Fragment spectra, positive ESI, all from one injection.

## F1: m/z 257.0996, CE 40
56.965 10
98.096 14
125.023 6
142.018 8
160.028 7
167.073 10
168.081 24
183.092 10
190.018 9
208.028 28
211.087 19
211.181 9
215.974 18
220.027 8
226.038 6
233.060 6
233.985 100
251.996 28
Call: Small ions: 98.096 C6H12N+.

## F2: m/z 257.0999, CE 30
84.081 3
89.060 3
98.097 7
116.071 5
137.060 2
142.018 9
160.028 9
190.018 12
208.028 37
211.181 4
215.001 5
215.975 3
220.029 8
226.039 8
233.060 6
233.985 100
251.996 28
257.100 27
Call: Small ions: 116.071 C5H10NO2+, 98.097 C6H12N+.

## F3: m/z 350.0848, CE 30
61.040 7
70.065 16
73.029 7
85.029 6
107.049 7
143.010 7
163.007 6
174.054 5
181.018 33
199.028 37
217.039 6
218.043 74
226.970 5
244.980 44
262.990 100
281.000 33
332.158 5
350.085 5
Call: Precursor loses C5H8O4 to 218.043. Small ions: 107.049 C7H7O+, 85.029 C4H5O2+, 73.029 C3H5O2+, 70.065 C4H8N+. Possible markers: 70.065 (proline immonium).

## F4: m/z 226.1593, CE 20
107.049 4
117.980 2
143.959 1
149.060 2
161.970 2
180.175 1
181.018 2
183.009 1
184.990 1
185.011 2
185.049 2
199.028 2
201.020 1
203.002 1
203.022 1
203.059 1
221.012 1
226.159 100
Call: Unknown.

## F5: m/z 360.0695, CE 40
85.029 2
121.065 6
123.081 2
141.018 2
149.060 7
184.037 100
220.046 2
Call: Ranked ion formulas (unconfirmed): C10H19NO11P+, score 0.62; C15H15NNaO8+, score 0.34. Precursor loses C6H8O6 to 184.037. Small ions: 121.065 C8H9O+.

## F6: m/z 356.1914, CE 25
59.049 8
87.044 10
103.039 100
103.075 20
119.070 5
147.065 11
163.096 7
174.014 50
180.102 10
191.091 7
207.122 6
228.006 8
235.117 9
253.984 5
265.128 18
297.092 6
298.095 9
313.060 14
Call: [M+NH4]+ of C14H26O9; best candidate, uncertain: CCOC(=O)COCCOCCOCCOCCOCC(=O)O. Likely class: Carboxylic acids and derivatives. A better scan would help confirm this.
Structure candidates for C14H26O9 [M+NH4]+, most likely first: CCOC(=O)COCCOCCOCCOCCOCC(=O)O 64% | none of these 36%

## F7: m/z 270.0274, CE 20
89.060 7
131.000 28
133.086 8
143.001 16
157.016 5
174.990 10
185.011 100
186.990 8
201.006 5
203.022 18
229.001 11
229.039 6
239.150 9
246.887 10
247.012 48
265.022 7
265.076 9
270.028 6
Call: Small ions: 89.060 C4H9O2+.

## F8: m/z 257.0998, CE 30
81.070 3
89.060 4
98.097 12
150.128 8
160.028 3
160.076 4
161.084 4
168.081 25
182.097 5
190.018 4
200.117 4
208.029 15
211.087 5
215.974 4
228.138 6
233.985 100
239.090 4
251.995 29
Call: Small ions: 98.097 C6H12N+.

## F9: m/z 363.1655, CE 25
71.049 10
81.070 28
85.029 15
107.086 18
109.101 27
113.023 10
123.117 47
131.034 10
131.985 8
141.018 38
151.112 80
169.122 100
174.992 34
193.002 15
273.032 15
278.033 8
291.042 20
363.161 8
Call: Best ion formula, uncertain: C16H27O9+.

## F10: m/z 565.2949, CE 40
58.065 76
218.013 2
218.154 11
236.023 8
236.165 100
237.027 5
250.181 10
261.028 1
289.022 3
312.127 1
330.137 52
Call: Ranked ion formulas (unconfirmed): C29H45N2O7S+, score 0.53. Small ions: 58.065 C3H8N+.

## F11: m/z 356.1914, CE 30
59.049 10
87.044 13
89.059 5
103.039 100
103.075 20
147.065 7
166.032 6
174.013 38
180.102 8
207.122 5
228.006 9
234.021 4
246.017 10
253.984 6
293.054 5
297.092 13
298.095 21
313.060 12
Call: [M+NH4]+ of C14H26O9; best candidate, uncertain: CCOC(=O)COCCOCCOCCOCCOCC(=O)O. A better scan would help confirm this.
Structure candidates for C14H26O9 [M+NH4]+, most likely first: CCOC(=O)COCCOCCOCCOCCOCC(=O)O 63% | none of these 37%

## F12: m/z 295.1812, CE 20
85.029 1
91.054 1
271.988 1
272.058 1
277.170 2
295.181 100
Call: Likely formula C19H22N2O ([M+H]+, ion C19H23N2O+). A better scan would help confirm this.
Structure candidates for C19H22N2O [M+H]+, most likely first: cinchonine, C=CC1CN2CCC1CC2C(O)c1ccnc2ccccc12 35% | none of these 65%

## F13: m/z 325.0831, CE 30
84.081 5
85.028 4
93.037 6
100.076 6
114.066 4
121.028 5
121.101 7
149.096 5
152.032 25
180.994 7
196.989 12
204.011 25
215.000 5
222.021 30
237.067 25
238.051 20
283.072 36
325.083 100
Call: Main product ions: 283.072 C10H16N2NaO4S+, 238.051 C9H13NNaO3S+, 237.067 C9H14N2NaO2S+, 204.011 C10H6NO2S+, 152.032 C5H7NNaO3+, 121.101 C9H13+. Likely formula C12H18N2O5S ([M+Na]+, ion C12H18N2NaO5S+). Likely class: Carboxylic acids and derivatives.

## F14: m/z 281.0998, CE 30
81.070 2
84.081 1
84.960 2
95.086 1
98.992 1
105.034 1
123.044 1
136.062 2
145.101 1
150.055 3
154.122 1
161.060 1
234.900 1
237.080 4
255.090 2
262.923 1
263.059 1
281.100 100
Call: Small ions: 136.062 C5H6N5+, 123.044 C7H7O2+, 95.086 C7H11+, 84.081 C5H10N+, 81.070 C6H9+. Possible markers: 136.062 (protonated adenine), 84.081 (lysine or pipecolate immonium).

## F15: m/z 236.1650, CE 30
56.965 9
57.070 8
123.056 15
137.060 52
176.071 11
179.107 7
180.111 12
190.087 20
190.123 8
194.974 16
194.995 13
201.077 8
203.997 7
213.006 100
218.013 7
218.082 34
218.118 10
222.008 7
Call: Composition C14H22NO2+; not identified further. A better scan would help confirm this. Some main peaks are unassigned, so the spectrum may be mixed.

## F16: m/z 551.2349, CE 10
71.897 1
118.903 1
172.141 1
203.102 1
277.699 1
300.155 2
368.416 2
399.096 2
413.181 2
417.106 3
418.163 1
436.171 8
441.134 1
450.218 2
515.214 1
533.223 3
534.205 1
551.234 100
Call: Composition C25H35N4O10+; not identified further. A better scan would help confirm this.

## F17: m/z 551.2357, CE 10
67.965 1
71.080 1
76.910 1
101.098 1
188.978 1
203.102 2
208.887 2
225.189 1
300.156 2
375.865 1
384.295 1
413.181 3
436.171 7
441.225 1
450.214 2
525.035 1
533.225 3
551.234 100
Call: Composition C25H35N4O10+; not identified further. A better scan would help confirm this.

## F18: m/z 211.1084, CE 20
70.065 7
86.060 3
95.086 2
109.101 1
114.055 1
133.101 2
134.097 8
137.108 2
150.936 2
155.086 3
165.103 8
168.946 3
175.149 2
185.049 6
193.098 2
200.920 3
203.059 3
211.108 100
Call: Ranked ion formulas (unconfirmed): C10H15N2O3+, score 0.77. Top candidate: [M+H]+ of C10H14N2O3. Assuming C10H15N2O3+: peaks explained: 193.098 C10H13N2O2+, 165.103 C9H13N2O+, 137.108 C8H13N2+, 134.097 C9H12N+, 86.060 C4H8NO+, 70.065 C4H8N+. Precursor loses H2O to 193.098, CH2O2 to 165.103, C2H2O3 to 137.108.

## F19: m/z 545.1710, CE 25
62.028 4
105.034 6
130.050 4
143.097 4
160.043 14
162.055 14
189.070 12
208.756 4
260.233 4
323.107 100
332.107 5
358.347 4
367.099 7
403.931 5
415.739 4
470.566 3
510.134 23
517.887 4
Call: Ranked ion formulas (unconfirmed): C25H29N4O8S+, score 0.09. Precursor loses H2O + NH3 to 510.134.

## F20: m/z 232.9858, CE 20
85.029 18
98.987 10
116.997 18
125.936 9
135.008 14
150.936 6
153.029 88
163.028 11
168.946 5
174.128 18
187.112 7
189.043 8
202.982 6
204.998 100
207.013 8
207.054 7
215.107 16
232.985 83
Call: Precursor loses SO3 to 153.029. Small ions: 85.029 C4H5O2+.

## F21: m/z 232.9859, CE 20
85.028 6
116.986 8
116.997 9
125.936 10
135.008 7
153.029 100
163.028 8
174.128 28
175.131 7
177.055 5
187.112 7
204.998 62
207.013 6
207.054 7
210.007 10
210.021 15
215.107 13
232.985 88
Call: Precursor loses SO3 to 153.029. Small ions: 85.028 C4H5O2+.

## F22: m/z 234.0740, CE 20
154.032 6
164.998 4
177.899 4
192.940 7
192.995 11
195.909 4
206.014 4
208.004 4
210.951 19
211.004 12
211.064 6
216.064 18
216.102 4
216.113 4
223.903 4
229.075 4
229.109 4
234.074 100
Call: Precursor loses H2O to 216.064.

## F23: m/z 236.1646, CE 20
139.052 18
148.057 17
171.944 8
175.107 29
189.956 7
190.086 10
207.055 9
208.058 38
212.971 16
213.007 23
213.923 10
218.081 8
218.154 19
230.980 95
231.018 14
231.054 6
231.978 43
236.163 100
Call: Best ion formula, uncertain: C14H22NO2+. Some main peaks are unassigned, so the spectrum may be mixed.

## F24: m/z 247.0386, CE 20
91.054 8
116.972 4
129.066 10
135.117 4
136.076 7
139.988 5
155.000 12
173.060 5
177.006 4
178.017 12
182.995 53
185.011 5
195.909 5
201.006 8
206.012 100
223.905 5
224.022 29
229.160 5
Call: Small ions: 129.066 C5H9N2O2+, 91.054 C7H7+.

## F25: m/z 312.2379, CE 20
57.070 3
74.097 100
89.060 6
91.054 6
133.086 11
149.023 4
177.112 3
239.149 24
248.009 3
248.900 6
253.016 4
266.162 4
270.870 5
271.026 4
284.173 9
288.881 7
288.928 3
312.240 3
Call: Best ion formula, uncertain: C14H34NO6+.

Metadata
Study organism: Homo sapiens
Data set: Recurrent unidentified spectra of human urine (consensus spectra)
